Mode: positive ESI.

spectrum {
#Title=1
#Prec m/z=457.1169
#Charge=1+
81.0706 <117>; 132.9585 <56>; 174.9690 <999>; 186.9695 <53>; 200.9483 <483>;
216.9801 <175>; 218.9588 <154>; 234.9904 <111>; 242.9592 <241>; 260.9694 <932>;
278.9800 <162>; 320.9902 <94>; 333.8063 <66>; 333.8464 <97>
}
Small ions: 81.0706 C6H9+. Formula candidates: C20H25O10S+ 0.38. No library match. Retention 6.2 min.

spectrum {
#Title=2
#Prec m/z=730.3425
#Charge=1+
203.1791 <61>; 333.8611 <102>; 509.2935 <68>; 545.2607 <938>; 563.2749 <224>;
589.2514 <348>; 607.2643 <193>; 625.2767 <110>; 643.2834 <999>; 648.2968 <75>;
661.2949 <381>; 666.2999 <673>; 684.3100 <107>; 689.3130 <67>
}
Formula candidates: C31H57NO16P+ 0.10. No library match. Retention 6.5 min.

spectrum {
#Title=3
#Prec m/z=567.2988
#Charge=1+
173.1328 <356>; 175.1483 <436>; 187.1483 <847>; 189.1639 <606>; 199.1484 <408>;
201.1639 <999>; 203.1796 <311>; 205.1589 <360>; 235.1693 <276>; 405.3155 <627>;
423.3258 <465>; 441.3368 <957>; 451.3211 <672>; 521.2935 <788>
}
C30H47O8S+; most likely C30H46O8S as [M+H]+. No structure assigned. Estimated probability 0.71. Retention 6.7 min.
Peak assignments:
m/z 521.2935 C29H45O6S+ (CH2O2 lost)
m/z 441.3368 C29H45O3+
m/z 423.3258 C29H43O2+
m/z 405.3155 C29H41O+
m/z 235.1693 C15H23O2+
m/z 205.1589 C14H21O+
m/z 203.1796 C15H23+
m/z 201.1639 C15H21+
m/z 199.1484 C15H19+
m/z 189.1639 C14H21+
m/z 187.1483 C14H19+
m/z 175.1483 C13H19+
m/z 173.1328 C13H17+

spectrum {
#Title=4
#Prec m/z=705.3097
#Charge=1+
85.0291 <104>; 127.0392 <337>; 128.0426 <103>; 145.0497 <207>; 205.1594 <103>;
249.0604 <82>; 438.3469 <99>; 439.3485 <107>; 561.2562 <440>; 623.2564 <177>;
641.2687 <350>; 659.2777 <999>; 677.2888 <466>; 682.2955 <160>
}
Small ions: 127.0392 C6H7O3+, 85.0291 C4H5O2+. Formula: undetermined. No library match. Retention 6.7 min.

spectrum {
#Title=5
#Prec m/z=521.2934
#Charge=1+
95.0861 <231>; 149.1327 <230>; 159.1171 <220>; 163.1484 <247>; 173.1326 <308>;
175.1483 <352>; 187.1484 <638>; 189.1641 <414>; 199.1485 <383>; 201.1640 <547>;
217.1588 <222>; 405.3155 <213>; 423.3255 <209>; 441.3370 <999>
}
Precursor loses SO3 to 441.3370. Formula candidates: C29H45O6S+ 0.80. Top candidate: [M+H]+ of C29H44O6S. If C29H45O6S+: peaks explained: 441.3370 C29H45O3+, 423.3255 C29H43O2+, 217.1588 C15H21O+, 201.1640 C15H21+, 199.1485 C15H19+, 189.1641 C14H21+, 187.1484 C14H19+, 175.1483 C13H19+, 173.1326 C13H17+, 163.1484 C12H19+, 159.1171 C12H15+, 149.1327 C11H17+, 95.0861 C7H11+. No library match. Retention 6.7 min.

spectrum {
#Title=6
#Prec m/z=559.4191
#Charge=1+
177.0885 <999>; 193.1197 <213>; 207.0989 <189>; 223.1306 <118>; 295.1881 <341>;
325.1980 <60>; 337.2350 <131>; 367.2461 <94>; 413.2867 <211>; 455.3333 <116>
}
Best ion formula, uncertain: C27H55N6O6+. Estimated probability 0.58. Retention 7.5 min.
Chance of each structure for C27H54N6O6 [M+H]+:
0.45 CC(C)OCN(COC(C)C)c1nc(N(COC(C)C)COC(C)C)nc(N(COC(C)C)COC(C)C)n1
0.55 not listed
Peak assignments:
m/z 455.3333 C22H43N6O4+
m/z 413.2867 C19H37N6O4+
m/z 337.2350 C15H33N2O6+
m/z 223.1306 C9H15N6O+
m/z 207.0989 C8H11N6O+
m/z 193.1197 C8H13N6+
m/z 177.0885 C7H9N6+

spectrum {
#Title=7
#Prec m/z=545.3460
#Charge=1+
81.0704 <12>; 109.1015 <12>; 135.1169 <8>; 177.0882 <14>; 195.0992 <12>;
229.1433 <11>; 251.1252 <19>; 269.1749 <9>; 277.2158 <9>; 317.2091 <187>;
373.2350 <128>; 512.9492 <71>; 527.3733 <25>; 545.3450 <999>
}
Best ion formula, uncertain: C30H50NaO7+. Retention 7.6 min.
Peak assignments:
m/z 545.3450 C30H50NaO7+ precursor
m/z 373.2350 C21H34NaO4+
m/z 317.2091 C18H30NaO3+
m/z 277.2158 C18H29O2+
m/z 269.1749 C15H25O4+
m/z 251.1252 C12H20NaO4+
m/z 229.1433 C12H21O4+
m/z 195.0992 C9H16NaO3+
m/z 177.0882 C9H14NaO2+
m/z 135.1169 C10H15+
m/z 109.1015 C8H13+
m/z 81.0704 C6H9+

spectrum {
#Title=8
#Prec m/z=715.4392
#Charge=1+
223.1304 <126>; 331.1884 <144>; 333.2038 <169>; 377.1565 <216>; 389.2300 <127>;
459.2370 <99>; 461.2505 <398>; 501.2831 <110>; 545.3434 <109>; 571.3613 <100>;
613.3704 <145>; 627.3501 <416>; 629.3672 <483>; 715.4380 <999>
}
Formula candidates: C39H64NaO10+ 0.52. Top candidate: [M+Na]+ of C39H64O10. If C39H64NaO10+: fragments: 627.3501 C34H52NaO9+, 613.3704 C34H54NaO8+, 545.3434 C30H50NaO7+, 461.2505 C24H38NaO7+, 389.2300 C21H34NaO5+, 377.1565 C18H26NaO7+, 333.2038 C18H30NaO4+, 331.1884 C18H28NaO4+, 223.1304 C11H20NaO3+. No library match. Retention 7.8 min.

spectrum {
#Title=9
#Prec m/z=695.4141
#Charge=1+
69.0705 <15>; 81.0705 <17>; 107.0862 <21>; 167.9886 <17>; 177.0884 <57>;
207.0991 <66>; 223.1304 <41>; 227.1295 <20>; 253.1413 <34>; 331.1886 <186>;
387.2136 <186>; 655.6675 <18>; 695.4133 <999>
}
Small ions: 107.0862 C8H11+, 81.0705 C6H9+, 69.0705 C5H9+. Formula: undetermined. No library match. Retention 7.8 min.

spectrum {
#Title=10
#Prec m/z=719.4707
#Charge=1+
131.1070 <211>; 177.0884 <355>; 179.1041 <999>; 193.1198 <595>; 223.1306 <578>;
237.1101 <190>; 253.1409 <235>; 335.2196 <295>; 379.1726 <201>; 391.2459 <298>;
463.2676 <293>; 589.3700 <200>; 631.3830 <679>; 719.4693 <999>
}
Small ions: 131.1070 C7H15O2+. Formula candidates: C39H68NaO10+ 0.09. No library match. Retention 7.9 min.

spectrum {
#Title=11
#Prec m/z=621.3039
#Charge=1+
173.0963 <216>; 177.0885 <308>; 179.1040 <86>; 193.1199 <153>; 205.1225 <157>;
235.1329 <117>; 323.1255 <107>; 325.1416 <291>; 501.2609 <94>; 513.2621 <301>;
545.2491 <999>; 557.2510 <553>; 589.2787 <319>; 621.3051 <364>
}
Precursor loses CH4O to 589.2787. Formula candidates: C34H46NaO9+ 0.24. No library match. Retention 7.9 min.

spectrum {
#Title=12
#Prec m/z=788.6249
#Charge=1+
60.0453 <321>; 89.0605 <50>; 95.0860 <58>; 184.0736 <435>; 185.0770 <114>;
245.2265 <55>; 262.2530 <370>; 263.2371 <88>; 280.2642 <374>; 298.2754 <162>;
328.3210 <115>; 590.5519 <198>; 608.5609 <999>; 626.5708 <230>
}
Precursor loses C6H10O5 to 626.5708, C6H12O6 to 608.5609. Small ions: 95.0860 C7H11+, 89.0605 C4H9O2+, 60.0453 C2H6NO+. Formula: undetermined. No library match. Retention 7.9 min.

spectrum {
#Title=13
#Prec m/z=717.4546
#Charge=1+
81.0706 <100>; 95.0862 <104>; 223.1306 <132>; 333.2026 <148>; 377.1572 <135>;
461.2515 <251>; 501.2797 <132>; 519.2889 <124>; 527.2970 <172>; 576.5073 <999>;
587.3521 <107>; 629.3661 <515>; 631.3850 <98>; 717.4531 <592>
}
Small ions: 95.0862 C7H11+, 81.0706 C6H9+. Formula: undetermined. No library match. Retention 8.1 min.

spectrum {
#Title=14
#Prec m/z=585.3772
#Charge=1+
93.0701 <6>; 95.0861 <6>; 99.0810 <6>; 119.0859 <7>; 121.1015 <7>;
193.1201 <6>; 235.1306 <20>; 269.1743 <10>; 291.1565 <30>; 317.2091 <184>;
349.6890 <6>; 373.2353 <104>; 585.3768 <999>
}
Best ion formula, uncertain: C33H54NaO7+. Estimated probability 0.70. Retention 8.2 min.
Peak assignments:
m/z 585.3768 C33H54NaO7+ precursor
m/z 373.2353 C21H34NaO4+
m/z 317.2091 C18H30NaO3+
m/z 291.1565 C15H24NaO4+
m/z 269.1743 C15H25O4+
m/z 235.1306 C12H20NaO3+
m/z 119.0859 C9H11+

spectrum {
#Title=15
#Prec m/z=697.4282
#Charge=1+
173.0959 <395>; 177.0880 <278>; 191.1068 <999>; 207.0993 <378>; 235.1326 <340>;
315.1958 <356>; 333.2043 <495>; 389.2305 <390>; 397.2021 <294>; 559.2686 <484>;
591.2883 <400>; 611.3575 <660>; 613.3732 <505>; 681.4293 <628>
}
Best ion formula, uncertain: C39H62NaO9+. This ion alone may not settle the call. Estimated probability 0.64. Retention 8.3 min.
Peak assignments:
m/z 397.2021 C24H29O5+
m/z 389.2305 C21H34NaO5+
m/z 333.2043 C18H30NaO4+
m/z 315.1958 C20H27O3+
m/z 235.1326 C14H19O3+
m/z 207.0993 C10H16NaO3+
m/z 191.1068 C12H15O2+
m/z 177.0880 C9H14NaO2+
m/z 173.0959 C12H13O+

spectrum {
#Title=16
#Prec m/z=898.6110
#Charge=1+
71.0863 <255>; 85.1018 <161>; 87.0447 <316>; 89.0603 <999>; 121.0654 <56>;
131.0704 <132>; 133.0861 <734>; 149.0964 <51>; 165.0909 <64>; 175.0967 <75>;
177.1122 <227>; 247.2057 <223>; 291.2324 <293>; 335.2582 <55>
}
Tentatively CCCCCCCCCc1ccc(OCCOCCOCCOCCOCCOCCOCCOCCOCCOCCOCCOCCOCCOCCOCCO)cc1 or a related isomer (C45H84O16, [M+NH4]+). Estimated probability 0.52. Retention 8.4 min.
Chance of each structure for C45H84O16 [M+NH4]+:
0.39 CCCCCCCCCc1ccc(OCCOCCOCCOCCOCCOCCOCCOCCOCCOCCOCCOCCOCCOCCOCCO)cc1
0.04 CCC(C)CCC(CC)c1ccc(OCCOCCOCCOCCOCCOCCOCCOCCOCCOCCOCCOCCOCCOCCOCCO)cc1
0.57 not listed
Peak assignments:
m/z 335.2582 C21H35O3+
m/z 291.2324 C19H31O2+
m/z 247.2057 C17H27O+
m/z 177.1122 C8H17O4+
m/z 175.0967 C8H15O4+
m/z 165.0909 C10H13O2+
m/z 149.0964 C10H13O+
m/z 133.0861 C6H13O3+
m/z 131.0704 C6H11O3+
m/z 121.0654 C8H9O+
m/z 89.0603 C4H9O2+
m/z 87.0447 C4H7O2+
m/z 85.1018 C6H13+
m/z 71.0863 C5H11+

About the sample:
Sample origin: Melissa officinalis
MS platform: Orbitrap Fusion
Setting: botanical garden, adult live plants
Material: leaf
Dataset: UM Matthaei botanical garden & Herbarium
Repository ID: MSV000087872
